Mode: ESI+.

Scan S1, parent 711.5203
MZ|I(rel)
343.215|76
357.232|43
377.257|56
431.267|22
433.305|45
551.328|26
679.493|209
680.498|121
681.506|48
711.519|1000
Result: Neutral losses: CH2O to 681.506, CH4O to 679.493. No confident formula. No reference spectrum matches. It comes off at 7.8 min.

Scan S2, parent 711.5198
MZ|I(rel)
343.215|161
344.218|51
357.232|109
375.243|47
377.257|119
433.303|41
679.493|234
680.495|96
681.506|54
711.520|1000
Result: Neutral losses: CH2O to 681.506, CH4O to 679.493. No confident formula. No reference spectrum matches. It comes off at 7.9 min.

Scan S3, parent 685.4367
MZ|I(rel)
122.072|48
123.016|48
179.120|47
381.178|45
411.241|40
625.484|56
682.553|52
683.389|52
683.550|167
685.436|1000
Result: No confident formula. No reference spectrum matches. It comes off at 8.1 min.

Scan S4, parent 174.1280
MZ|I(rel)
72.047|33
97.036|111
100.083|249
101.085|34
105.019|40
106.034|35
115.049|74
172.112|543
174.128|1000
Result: Ion formula C12H16N+; adduct and structure open. It comes off at 8.2 min.

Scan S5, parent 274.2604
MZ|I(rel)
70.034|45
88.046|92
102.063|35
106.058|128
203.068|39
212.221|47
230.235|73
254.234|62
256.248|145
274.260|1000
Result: Neutral losses: H2O to 256.248. No confident formula. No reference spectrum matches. It comes off at 8.3 min.

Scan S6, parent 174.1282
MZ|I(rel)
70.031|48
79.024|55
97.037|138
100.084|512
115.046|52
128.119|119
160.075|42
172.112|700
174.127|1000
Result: Ion formula C12H16N+; adduct and structure open. It comes off at 8.3 min.

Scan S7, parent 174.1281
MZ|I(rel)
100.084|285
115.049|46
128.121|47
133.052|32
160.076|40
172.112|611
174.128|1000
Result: Ion formula C12H16N+; adduct and structure open. It comes off at 8.3 min.

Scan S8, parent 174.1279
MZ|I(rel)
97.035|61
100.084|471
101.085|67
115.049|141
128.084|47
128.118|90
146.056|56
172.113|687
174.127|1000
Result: Ion formula probably C12H16N+. This spectrum alone may not be enough to confirm it. It comes off at 8.3 min.

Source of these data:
Organism or sample type: Collybia cookei
Acquired on: impact HD
Study design: Wild mushroom fruiting bodies collected at a regional mushroom festival were profiled by untargeted LC-MS/MS to catalogue their metabolites. Samples are many different species with no treatment groups; blanks and QC runs are included.
Setting: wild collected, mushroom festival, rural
Material: mushroom fruiting body tissue
Extract: methanol
Data set: Mount Pisgah Mushrooms 2019 Samples
Tags: Mushrooms, Mount Pisgah
